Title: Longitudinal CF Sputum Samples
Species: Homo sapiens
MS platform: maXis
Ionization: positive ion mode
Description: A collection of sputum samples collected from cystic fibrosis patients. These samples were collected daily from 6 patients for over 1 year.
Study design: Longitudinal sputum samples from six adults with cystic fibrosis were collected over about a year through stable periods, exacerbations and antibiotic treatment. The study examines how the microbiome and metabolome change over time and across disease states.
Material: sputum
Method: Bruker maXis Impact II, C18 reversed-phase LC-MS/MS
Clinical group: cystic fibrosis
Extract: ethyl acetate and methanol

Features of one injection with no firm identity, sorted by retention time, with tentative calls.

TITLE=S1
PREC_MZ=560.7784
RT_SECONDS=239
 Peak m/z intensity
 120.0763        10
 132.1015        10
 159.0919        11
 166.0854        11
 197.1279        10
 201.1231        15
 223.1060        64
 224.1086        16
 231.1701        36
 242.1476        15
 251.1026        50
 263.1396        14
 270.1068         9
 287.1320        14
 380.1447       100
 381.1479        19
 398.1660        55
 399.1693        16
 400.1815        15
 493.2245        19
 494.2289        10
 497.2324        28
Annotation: By mass alone: 166.0854 C9H12NO2+, 132.1015 C6H14NO2+. No confident formula. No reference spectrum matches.

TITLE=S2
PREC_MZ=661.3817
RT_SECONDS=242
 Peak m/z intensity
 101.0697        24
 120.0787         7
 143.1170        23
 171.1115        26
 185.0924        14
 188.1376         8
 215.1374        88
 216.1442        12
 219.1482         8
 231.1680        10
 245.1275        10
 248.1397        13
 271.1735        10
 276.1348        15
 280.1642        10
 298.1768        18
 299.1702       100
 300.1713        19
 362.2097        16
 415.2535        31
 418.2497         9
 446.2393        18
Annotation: By mass alone: 171.1115 C8H15N2O2+, 143.1170 C7H15N2O+, 101.0697 C4H9N2O+. No confident formula. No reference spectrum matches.

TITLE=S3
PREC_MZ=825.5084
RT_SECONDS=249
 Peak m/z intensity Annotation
 227.1753        12
 284.1230        20
 369.2120         8
 397.2066        21
 398.2066         3
 486.2547       100
 487.2580        21
 488.2555         3
 510.2947         4
 595.3768         3
 599.3387        14 C31H51O11+
 600.3442         5
 623.3715        11 C30H51N6O8+
 624.3764         5
 736.4586         5
 825.5045        21 C39H69N8O11+ precursor
Annotation: Best ion formula, uncertain: C39H69N8O11+. Estimated probability 0.76.

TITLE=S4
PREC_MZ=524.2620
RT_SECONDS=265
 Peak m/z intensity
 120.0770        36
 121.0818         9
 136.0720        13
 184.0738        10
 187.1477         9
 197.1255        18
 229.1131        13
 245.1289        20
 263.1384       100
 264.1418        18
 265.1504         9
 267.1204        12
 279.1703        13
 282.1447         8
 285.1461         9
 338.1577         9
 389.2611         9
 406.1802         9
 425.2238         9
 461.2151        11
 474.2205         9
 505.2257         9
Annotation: Best ion formula, uncertain: C30H38NO7+. A better scan would help confirm this.

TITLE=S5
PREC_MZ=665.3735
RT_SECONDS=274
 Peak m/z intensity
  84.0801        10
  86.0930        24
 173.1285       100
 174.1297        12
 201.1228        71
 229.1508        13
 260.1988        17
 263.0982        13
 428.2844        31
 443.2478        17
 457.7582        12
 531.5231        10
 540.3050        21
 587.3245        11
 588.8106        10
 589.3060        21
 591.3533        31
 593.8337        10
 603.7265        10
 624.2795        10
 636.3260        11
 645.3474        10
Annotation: Neutral losses: C6H6 to 587.3245. By mass alone: 84.0801 C5H10N+. No confident formula. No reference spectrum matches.

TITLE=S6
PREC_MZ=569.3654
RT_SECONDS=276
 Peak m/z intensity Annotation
  86.0944         9
 129.1015        14 C6H13N2O+
 185.1616         7
 201.1229        30 C9H17N2O3+
 215.1346         7
 228.1697         6 C11H22N3O2+
 229.1191        47 C13H15N3O+•
 229.1536       100 C11H21N2O3+
 230.1572        19
 242.1499        19
 327.2351         8
 328.2234         7
 342.1965        11 C11H28N5O7+
 355.2311         6 C17H31N4O4+
 359.2247         7
 422.3101         5 C22H40N5O3+
 440.3202        18 C22H42N5O4+
 441.3230         8
 455.3001         6 C26H39N4O3+
 456.3208         7
 470.2546        12
 555.3770         7
Annotation: Best ion formula, uncertain: C27H49N6O7+. A better scan would help confirm this. Estimated probability 0.80.

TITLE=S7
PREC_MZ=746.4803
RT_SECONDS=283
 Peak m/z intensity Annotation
 185.1260        14
 201.1207        23
 216.1059        12
 229.1552        14 C14H19N3+•
 233.1317        14 C18H17+
 284.1943        66 C14H26N3O3+
 352.2657        12
 369.2552        17 C28H33+
 397.2780       100
 398.2774        23 C24H36N3O2+
 411.2930        16
 468.3140        25 C23H42N5O5+
 510.3569        28 C21H48N7O7+
 581.4063        19
 630.8451        12
 723.3471        15
 741.2632        15
 742.5528        15
 742.9800        33
 743.3689        21
 743.5503        20
 746.4766        17 C38H64N7O8+ precursor
Annotation: Best ion formula, uncertain: C38H64N7O8+. Estimated probability 0.83.
Candidates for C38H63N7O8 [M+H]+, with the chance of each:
CCC(C)C(NC(=O)C(CC(C)C)NC(=O)C(NC(=O)C(CC(C)C)NC(=O)C(C)N)C(C)C)C(=O)NC(C)C(=O)NC(Cc1ccccc1)C(=O)O (14%)
other (86%)

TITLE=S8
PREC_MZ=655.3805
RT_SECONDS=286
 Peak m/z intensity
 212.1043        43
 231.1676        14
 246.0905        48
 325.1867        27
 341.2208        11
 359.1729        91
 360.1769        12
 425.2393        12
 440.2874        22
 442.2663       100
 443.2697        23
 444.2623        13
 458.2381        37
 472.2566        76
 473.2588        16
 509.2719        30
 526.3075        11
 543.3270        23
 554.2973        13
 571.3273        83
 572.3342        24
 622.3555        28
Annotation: No confident formula. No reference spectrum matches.

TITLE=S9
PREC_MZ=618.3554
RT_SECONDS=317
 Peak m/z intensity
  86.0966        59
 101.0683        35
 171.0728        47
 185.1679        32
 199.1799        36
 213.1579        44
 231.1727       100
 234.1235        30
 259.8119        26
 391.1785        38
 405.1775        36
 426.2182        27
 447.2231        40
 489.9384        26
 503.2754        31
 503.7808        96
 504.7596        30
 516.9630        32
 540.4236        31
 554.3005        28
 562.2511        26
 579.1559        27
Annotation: No confident formula. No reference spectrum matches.

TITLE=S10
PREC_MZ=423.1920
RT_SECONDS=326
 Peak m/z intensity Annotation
 102.0533         9 C4H8NO2+
 110.0705         6
 172.0371        69 C10H6NO2+
 173.0486         7
 176.1109        10
 177.0241         7
 186.9298         6
 190.0479       100 C10H8NO3+
 193.0309        12
 212.0414         8
 216.9779         6
 220.8840         8
 223.1664         5
 265.0930         6
 276.9626         6
 286.8803         6
 297.0343         6
 303.1148         8
 307.0127         6
 311.2589         5
 331.1089        24
 421.2301         8
Annotation: Best ion formula, uncertain: C24H27N2O5+. A better scan would help confirm this. Estimated probability 0.71.

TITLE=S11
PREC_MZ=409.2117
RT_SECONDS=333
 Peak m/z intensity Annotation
 103.0122        12 C2H3N2O3+
 122.0566         8
 144.0440        10 C9H6NO+
 164.0833        10
 172.0374        35 C10H6NO2+
 189.0436         6
 190.0488       100 C10H8NO3+
 196.2065         6
 200.0347         6
 206.8604         8
 210.8914         6
 255.9936         6
 258.0868         8
 282.0916         7
 295.9766         6
 304.9235         7
 310.9155         6
 335.1369        17 C20H19N2O3+ (C4H10O lost)
 336.1408         5
 337.1405         6 C21H21O4+ (C3H8N2 lost)
 391.2137         8
 409.2135         7 C24H29N2O4+ precursor
Annotation: Best ion formula, uncertain: C24H29N2O4+. Estimated probability 0.79.
Candidates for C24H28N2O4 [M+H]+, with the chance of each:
CC(NC(=O)COC(=O)c1cc(=O)[nH]c2ccccc12)C12CC3CC(CC(C3)C1)C2 (11%)
other (89%)

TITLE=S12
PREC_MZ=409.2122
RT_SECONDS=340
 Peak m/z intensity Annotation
 110.0613         6
 112.0741         3
 119.0500         5
 128.0480         4  C9H6N+
 159.0939         4
 172.0377        44 C10H6NO2+
 173.0049         6
 185.1046         4
 190.0479       100 C10H8NO3+
 190.0955         4
 191.0532         6
 230.2390         4
 261.1013         3
 263.0852         3
 286.1832         4
 335.1313        13
 335.2102         4
 336.1093         4
 337.1416         8 C21H21O4+ (C3H8N2 lost)
 353.1508         4
 354.1482         7
 370.2973         4
Annotation: Best ion formula, uncertain: C24H29N2O4+. A better scan would help confirm this. Estimated probability 0.69.

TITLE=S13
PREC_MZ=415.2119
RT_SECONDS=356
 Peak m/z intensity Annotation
 107.0843         7  C8H11+
 117.0710        16
 119.0843       100  C9H11+
 120.0956        10
 130.0836         7
 130.1024         8
 135.0777         7
 136.9291         6
 140.0745         8
 172.9539         7
 174.9943         6
 190.9639        10
 195.9617         6
 200.0100         6
 200.1188         7
 217.0065        10
 241.1308         7
 249.1449         7
 252.8853         9
 269.2326         6
 319.1965        10
 403.1896         8
Annotation: Likely formula C24H30O6 ([M+H]+, ion C24H31O6+). A better scan would help confirm this. Estimated probability 0.75.

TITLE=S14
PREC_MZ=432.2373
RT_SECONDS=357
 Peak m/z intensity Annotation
  91.0527        18   C7H7+
 103.0528         7   C8H7+
 107.0839        43  C8H11+
 111.0819         6
 112.9970         7
 119.0853       100  C9H11+
 119.1125         7
 120.0863        23
 129.0967         5
 133.0749         7
 135.0801        31 C9H11O+
 136.0820         6
 172.9543         6
 182.1024         6
 192.1813         6
 201.0971         6
 212.9850         6
 216.9765         5
 246.1543         8
 263.1696         6
 274.9474         6
 308.1870         7
Annotation: Best ion formula, uncertain: C24H34NO6+. A better scan would help confirm this. Estimated probability 0.88.

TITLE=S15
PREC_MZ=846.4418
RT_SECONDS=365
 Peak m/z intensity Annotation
 119.0839        47  C9H11+
 120.0866         4
 135.0796        19 C9H11O+
 281.1374        16 C15H21O5+
 295.1176         4
 415.2102       100 C27H29NO3+•
 416.2162        22
 417.2097         3
 437.1914        70 C26H29O6+
Annotation: [2M+NH4]+ of C24H30O6; a weak lead is Austinoneol, C=C1C2(C)CC3=C(C)C4(C=CC(=O)OC4(C)C)CCC3(C)C1(C(=O)OC)C(=O)C2O or something close to it. This ion alone may not settle the call. Estimated probability 0.51.
